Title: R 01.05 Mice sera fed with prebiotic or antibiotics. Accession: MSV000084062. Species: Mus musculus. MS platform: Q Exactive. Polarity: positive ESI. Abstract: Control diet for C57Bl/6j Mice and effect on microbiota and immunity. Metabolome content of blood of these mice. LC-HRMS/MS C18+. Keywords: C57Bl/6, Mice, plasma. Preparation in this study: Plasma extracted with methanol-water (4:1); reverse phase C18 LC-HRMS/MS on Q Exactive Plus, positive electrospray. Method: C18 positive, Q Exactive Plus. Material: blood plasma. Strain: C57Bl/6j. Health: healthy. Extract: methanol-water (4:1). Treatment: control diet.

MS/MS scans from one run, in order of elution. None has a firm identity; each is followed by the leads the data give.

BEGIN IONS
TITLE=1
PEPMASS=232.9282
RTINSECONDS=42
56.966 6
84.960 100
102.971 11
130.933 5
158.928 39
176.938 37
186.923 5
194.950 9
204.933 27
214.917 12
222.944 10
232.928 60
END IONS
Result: Likely inorganic or metal-containing ion.

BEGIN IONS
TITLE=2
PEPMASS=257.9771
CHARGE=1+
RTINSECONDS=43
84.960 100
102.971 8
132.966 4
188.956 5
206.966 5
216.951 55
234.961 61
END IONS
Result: Likely inorganic or metal-containing ion.

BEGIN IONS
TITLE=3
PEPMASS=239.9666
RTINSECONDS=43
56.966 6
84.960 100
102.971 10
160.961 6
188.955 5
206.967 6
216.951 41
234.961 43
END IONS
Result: Likely inorganic or metal-containing ion.

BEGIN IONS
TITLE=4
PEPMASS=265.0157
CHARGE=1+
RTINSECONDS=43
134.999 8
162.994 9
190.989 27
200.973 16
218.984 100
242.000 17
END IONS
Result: Likely metal adduct ion.

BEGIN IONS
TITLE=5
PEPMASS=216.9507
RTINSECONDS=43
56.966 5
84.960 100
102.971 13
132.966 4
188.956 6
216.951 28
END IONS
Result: Likely inorganic or metal-containing ion.

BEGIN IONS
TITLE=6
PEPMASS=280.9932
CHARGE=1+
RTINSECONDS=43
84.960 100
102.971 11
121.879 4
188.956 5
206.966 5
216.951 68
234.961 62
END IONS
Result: Likely inorganic or metal-containing ion.

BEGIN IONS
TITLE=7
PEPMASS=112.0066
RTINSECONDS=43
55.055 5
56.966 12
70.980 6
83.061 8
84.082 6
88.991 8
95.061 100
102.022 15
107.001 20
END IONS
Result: Likely calcium adduct ion: CaC3H6NO+.

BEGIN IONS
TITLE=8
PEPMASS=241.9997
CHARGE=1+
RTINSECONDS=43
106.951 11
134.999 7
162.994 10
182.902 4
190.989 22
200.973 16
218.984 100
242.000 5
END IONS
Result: Likely inorganic or metal-containing ion.

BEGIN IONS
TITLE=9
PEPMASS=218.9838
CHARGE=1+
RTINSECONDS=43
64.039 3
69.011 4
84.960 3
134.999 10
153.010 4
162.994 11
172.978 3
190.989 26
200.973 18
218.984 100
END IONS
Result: Likely calcium adduct ion: CaC8H5NO4+. This scan alone may not settle the call.

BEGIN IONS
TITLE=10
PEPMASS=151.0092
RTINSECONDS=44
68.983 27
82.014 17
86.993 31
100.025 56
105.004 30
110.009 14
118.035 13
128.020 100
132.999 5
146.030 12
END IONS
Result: Likely magnesium adduct ion: MgC3H6NO3Na+.

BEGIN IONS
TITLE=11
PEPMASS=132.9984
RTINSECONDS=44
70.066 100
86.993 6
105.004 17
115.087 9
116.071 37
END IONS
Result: Likely magnesium adduct ion: MgC2H5O5+. This scan alone may not settle the call.

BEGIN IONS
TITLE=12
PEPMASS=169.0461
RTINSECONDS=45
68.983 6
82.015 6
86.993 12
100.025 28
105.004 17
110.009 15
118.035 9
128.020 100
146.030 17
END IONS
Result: Likely magnesium adduct ion: MgC5H9N2O3+.

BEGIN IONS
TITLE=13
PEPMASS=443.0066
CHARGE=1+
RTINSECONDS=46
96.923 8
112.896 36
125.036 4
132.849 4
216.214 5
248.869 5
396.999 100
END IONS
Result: Likely inorganic or metal-containing ion.

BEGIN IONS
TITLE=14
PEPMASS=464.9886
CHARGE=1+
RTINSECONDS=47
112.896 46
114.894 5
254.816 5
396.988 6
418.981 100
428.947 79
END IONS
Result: Likely inorganic or metal-containing ion.

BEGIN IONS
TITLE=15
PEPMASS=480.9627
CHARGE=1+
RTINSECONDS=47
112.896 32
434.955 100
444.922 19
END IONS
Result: Likely inorganic or metal-containing ion.

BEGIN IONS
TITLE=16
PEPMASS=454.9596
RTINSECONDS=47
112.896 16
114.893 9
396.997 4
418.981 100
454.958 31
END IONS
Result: Likely inorganic or metal-containing ion.

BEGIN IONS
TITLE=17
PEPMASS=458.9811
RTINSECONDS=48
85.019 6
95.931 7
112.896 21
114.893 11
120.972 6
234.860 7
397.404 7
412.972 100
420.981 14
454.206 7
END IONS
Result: Likely inorganic or metal-containing ion.

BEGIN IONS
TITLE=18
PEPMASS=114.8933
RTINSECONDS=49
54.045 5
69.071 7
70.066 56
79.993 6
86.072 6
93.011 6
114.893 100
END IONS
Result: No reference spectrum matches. No confident formula.

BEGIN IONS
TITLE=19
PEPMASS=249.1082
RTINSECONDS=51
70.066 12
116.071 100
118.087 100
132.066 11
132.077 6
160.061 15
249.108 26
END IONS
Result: Tentatively 2-[2-[bis(carboxymethyl)amino]ethyl-methylamino]acetic acid, CN(CCN(CC(=O)O)CC(=O)O)CC(=O)O (C9H16N2O6, [M+H]+).
Peak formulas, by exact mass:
  70.066 = C4H8N+
  116.071 = C5H10NO2+
  118.087 = C5H12NO2+
  132.066 = C5H10NO3+
  160.061 = C6H10NO4+
  249.108 = C9H17N2O6+ precursor
Ranked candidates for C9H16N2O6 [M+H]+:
  2-[2-[bis(carboxymethyl)amino]ethyl-methylamino]acetic acid, CN(CCN(CC(=O)O)CC(=O)O)CC(=O)O: 0.62
  CC(NCCN(CC(=O)O)CC(=O)O)C(=O)O (in silico): 0.03
  none of these: 0.35

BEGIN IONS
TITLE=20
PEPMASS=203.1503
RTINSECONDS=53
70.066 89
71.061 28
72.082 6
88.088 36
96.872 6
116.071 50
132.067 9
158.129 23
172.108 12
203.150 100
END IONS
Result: Tentatively Symmetric dimethylarginine, CN=C(NC)NCCCC(N)C(=O)O (C8H18N4O2, [M+H]+).
Peak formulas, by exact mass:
  70.066 = C4H8N+
  71.061 = C3H7N2+
  72.082 = C4H10N+
  88.088 = C3H10N3+
  116.071 = C5H10NO2+
  158.129 = C7H16N3O+
  172.108 = C7H14N3O2+
  203.150 = C8H19N4O2+ precursor
Ranked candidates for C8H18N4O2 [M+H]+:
  Symmetric dimethylarginine, CN=C(NC)NCCCC(N)C(=O)O: 0.52
  N,N-dimethylarginine, [H]N=C(NCCCC(N)C(=O)O)N(C)C: 0.12
  none of these: 0.36

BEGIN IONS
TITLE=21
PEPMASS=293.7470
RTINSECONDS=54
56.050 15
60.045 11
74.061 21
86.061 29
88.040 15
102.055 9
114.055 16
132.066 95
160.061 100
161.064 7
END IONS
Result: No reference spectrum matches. No confident formula.

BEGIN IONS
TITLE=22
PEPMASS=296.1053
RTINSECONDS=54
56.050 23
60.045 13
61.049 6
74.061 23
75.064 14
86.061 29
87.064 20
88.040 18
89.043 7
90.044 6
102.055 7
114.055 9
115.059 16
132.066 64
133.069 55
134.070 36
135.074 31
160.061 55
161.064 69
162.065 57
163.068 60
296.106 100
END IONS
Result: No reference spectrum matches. No confident formula.
